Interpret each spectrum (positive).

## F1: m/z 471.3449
1. mz:95.0853 int:23 C7H11+
2. mz:107.0852 int:28 C8H11+
3. mz:109.1008 int:50 C8H13+
4. mz:121.1006 int:30 C9H13+
5. mz:123.1164 int:34 C9H15+
6. mz:135.0800 int:36 C9H11O+
7. mz:149.0955 int:45 C10H13O+
8. mz:153.0903 int:32 C9H13O2+
9. mz:163.1475 int:58 C12H19+
10. mz:165.1631 int:44 C12H21+
11. mz:177.0905 int:24 C11H13O2+
12. mz:187.1472 int:31 C14H19+
13. mz:191.1422 int:32 C13H19O+
14. mz:205.1577 int:90 C14H21O+
15. mz:209.1527 int:48 C13H21O2+
16. mz:233.1526 int:100 C15H21O2+
17. mz:247.1682 int:23 C16H23O2+
18. mz:251.1632 int:43 C15H23O3+
Result: C30H47O4+; most likely C30H46O4 as [M+H]+. No structure assigned. Estimated probability 0.80. Observed at 1967 s.

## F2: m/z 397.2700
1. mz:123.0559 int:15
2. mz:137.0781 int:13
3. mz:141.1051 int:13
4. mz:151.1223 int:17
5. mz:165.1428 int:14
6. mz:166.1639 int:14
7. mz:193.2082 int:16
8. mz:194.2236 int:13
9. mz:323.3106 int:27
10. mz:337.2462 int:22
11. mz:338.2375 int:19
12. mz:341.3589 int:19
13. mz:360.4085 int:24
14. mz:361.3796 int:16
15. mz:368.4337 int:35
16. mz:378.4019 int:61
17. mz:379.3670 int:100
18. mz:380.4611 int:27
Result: By mass alone: 151.1223 C9H15N2+. Observed at 1973 s.

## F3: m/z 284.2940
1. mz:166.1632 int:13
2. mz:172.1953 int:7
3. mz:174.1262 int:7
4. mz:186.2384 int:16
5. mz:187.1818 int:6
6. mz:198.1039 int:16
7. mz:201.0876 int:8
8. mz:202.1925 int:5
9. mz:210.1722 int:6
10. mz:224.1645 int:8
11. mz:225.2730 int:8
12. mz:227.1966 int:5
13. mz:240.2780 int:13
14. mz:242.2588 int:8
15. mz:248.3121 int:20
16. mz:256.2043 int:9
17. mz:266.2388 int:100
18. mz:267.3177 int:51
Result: Best ion formula, uncertain: C18H38NO+. Observed at 1976 s.

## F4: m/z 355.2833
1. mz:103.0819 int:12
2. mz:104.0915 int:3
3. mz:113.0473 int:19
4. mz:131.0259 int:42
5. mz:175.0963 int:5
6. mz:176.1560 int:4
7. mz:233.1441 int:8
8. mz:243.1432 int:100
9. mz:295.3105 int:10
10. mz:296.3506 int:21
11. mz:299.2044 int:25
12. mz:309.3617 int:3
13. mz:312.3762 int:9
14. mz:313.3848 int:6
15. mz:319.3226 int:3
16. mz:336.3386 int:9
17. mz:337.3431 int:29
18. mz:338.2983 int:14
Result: Best ion formula, uncertain: C21H39O4+. A better scan would help confirm this. Some main peaks are unassigned, so the spectrum may be mixed. Observed at 1979 s.

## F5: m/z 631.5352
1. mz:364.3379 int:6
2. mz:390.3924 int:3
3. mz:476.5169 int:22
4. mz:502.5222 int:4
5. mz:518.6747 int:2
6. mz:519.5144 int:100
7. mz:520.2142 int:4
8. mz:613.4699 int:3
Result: Reads as inorganic or metal-containing ion. Estimated probability 0.65. Observed at 1982 s.

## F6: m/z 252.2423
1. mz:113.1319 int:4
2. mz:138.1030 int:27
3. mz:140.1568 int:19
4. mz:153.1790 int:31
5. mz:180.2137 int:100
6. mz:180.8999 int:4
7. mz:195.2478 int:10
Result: The ion is C15H30N3+. A better scan would help confirm this. Some main peaks are unassigned, so the spectrum may be mixed. Observed at 1989 s.

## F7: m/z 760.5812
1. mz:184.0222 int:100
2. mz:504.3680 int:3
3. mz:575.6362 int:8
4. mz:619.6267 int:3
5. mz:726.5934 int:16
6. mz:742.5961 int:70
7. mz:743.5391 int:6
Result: The ion is C42H83NO8P+. A better scan would help confirm this. Observed at 1994 s.

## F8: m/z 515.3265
1. mz:227.1998 int:4
2. mz:347.1397 int:17 C19H24O4P+
3. mz:403.2020 int:100 C23H32O4P+
4. mz:459.2645 int:46 C27H40O4P+ (C4H8 lost)
5. mz:515.3267 int:7 C31H48O4P+ (precursor)
Result: C31H48O4P+; most likely C31H47O4P as [M+H]+. No structure assigned. Estimated probability 0.85. Observed at 1999 s.

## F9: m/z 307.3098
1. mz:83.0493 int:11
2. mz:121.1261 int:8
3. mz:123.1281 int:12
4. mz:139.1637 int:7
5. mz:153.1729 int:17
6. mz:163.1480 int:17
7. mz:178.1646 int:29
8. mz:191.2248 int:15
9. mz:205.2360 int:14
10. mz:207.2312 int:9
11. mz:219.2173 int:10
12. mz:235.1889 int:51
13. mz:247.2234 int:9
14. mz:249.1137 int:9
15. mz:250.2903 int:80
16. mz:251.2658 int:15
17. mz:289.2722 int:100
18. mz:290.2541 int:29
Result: Best ion formula, uncertain: C20H39N2+. A better scan would help confirm this. Some main peaks are unassigned, so the spectrum may be mixed. Observed at 2005 s.

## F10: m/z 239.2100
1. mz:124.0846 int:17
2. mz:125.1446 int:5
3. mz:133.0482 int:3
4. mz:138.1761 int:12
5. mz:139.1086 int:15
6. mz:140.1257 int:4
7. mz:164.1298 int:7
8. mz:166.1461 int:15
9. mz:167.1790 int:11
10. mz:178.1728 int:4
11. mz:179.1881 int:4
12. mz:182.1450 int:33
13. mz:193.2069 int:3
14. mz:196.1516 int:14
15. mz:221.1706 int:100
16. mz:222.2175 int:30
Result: The ion is C14H27N2O+. A better scan would help confirm this. Some main peaks are unassigned, so the spectrum may be mixed. Observed at 2006 s.

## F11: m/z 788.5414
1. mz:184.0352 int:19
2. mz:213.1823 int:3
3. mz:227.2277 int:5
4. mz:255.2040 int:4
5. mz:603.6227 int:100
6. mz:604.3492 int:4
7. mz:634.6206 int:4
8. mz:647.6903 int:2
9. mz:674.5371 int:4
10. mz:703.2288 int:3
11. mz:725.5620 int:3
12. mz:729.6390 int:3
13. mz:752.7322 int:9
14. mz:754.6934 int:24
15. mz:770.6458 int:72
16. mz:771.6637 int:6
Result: Best ion formula, uncertain: C42H79NO10P+. Some main peaks are unassigned, so the spectrum may be mixed. Observed at 2022 s.

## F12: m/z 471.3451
1. mz:95.0853 int:25 C7H11+
2. mz:109.1008 int:55 C8H13+
3. mz:121.1007 int:18 C9H13+
4. mz:123.1164 int:39 C9H15+
5. mz:139.0750 int:23 C8H11O2+
6. mz:151.1475 int:28 C11H19+
7. mz:153.0904 int:21 C9H13O2+
8. mz:163.1474 int:50 C12H19+
9. mz:165.1631 int:83 C12H21+
10. mz:181.1579 int:16 C12H21O+
11. mz:187.1475 int:18 C14H19+
12. mz:191.1423 int:26 C13H19O+
13. mz:205.1578 int:51 C14H21O+
14. mz:207.1371 int:28 C13H19O2+
15. mz:209.1526 int:100 C13H21O2+
16. mz:233.1527 int:60 C15H21O2+
17. mz:251.1631 int:48 C15H23O3+
18. mz:345.2045 int:24 C21H29O4+
Result: C30H47O4+; most likely C30H46O4 as [M+H]+. No structure assigned. Estimated probability 0.81. Observed at 2028 s.

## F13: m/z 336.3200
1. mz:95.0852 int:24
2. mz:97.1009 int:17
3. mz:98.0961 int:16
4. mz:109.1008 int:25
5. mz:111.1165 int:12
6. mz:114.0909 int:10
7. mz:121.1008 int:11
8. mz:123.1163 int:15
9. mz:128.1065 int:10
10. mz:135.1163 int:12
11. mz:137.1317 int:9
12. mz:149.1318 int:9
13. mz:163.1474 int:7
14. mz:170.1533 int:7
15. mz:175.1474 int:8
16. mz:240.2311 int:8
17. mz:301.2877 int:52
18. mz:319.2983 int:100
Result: By mass alone: 135.1163 C10H15+, 123.1163 C9H15+, 121.1008 C9H13+, 111.1165 C8H15+, 109.1008 C8H13+, 98.0961 C6H12N+, 97.1009 C7H13+, 95.0852 C7H11+. Observed at 2037 s.

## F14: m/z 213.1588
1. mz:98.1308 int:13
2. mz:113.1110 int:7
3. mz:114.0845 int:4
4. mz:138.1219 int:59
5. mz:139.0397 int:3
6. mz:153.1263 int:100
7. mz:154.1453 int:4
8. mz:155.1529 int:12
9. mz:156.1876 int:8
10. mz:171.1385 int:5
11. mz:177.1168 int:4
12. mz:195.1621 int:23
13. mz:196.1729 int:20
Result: Best ion formula, uncertain: C11H21N2O2+. Some main peaks are unassigned, so the spectrum may be mixed. Observed at 2039 s.

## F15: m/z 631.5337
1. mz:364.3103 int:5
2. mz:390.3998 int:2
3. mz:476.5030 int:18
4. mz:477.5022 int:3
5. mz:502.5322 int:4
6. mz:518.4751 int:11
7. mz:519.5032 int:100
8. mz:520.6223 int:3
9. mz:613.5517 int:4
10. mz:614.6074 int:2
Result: Reads as inorganic or metal-containing ion. Estimated probability 0.80. Observed at 2045 s.

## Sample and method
Sample origin: Homo sapiens
Acquired on: LTQ Orbitrap Velos
This injection: treatment: icMERS-CoV infection; method: lipidomics LC-MS/MS positive mode, HSS T3 column, LTQ Orbitrap Velos; material: primary human airway epithelial cells; time: 24 h
Dataset: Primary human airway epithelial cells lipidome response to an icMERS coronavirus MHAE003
